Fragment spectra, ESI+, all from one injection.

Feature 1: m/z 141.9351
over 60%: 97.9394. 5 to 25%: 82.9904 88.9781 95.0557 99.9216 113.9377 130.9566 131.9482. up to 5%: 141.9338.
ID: Reads as inorganic or metal-containing ion. This scan alone may not settle the call. Estimated probability 0.77. tR 77 s.

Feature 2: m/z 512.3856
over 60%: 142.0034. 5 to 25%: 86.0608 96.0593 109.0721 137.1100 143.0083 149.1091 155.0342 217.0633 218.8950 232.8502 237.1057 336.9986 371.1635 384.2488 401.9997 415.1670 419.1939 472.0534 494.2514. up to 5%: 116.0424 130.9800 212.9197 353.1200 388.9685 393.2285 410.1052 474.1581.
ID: Small ions: 155.0342 C7H7O4+, 86.0608 C4H8NO+. No confident formula. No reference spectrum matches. tR 276 s.

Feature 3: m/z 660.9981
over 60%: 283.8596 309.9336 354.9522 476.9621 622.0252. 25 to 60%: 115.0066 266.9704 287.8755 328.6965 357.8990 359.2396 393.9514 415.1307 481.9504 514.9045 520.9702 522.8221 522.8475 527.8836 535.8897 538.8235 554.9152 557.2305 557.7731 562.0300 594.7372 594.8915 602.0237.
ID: Reads as inorganic or metal-containing ion. Estimated probability 0.65. tR 94 s.

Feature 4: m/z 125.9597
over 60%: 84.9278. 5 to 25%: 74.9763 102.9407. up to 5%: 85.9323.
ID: Reads as inorganic or metal-containing ion. Estimated probability 0.65. tR 270 s.

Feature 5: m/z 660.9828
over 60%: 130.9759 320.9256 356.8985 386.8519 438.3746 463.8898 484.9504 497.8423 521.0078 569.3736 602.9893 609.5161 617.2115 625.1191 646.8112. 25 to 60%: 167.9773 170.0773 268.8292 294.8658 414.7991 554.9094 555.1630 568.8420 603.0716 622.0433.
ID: Reads as inorganic or metal-containing ion. Estimated probability 0.65. tR 62 s.

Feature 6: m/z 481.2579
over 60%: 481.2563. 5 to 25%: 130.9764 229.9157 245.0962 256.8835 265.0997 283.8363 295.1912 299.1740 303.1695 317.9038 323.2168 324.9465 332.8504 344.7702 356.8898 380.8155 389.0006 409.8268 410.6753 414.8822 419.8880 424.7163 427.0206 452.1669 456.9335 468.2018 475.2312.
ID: Best ion formula, uncertain: C27H38NaO6+. This ion alone may not settle the call. tR 152 s.

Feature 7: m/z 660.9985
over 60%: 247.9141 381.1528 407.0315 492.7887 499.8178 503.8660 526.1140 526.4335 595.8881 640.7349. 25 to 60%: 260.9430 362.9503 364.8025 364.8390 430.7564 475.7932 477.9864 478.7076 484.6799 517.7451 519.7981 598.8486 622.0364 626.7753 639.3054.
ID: Reads as inorganic or metal-containing ion. Estimated probability 0.65. tR 68 s.

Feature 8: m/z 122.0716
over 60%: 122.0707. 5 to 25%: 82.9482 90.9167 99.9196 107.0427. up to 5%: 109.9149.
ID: Reads as inorganic or metal-containing ion. This scan alone may not settle the call. Estimated probability 0.74. tR 241 s.

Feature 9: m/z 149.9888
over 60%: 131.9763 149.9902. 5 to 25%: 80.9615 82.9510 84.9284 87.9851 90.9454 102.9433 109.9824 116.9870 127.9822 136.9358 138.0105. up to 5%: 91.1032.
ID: Reads as inorganic or metal-containing ion. Estimated probability 0.65. tR 77 s.

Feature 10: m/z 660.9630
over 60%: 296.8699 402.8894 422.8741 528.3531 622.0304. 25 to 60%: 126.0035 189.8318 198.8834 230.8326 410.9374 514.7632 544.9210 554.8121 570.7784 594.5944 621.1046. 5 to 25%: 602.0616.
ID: Reads as inorganic or metal-containing ion. Estimated probability 0.65. tR 60 s.

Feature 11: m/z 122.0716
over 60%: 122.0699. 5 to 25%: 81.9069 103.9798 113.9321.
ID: Reads as inorganic or metal-containing ion. This scan alone may not settle the call. Estimated probability 0.73. tR 232 s.

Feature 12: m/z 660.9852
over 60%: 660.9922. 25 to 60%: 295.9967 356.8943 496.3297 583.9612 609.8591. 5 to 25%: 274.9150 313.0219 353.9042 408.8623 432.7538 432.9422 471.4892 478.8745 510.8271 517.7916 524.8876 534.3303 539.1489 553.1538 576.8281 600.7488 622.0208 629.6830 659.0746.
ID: Reads as inorganic or metal-containing ion. Estimated probability 0.65. tR 66 s.

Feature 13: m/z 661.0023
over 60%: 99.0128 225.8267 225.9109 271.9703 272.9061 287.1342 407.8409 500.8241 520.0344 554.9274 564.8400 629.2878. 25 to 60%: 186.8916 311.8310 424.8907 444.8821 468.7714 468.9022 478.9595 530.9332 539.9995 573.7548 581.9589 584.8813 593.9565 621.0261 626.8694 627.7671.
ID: Reads as inorganic or metal-containing ion. Estimated probability 0.65. tR 92 s.

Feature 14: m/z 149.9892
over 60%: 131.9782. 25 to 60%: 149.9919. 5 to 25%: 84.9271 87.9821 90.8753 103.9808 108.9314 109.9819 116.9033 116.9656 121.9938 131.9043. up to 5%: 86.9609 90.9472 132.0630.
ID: Reads as inorganic or metal-containing ion. Estimated probability 0.80. tR 61 s.

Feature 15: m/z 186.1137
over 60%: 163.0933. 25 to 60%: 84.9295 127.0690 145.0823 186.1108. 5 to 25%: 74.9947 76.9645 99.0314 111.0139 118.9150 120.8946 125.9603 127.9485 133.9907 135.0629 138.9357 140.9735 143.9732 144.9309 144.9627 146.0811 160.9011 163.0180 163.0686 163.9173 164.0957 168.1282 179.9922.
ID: Best ion formula, uncertain: C9H16NO3+. This scan alone may not settle the call. Much of the strong signal is not assigned to this ion. tR 228 s.

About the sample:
Instrument: maXis
Sample metadata: run type: blank
Study: 20200205 FecalKit LCMS Evaluation
Tags: fecal, swabs
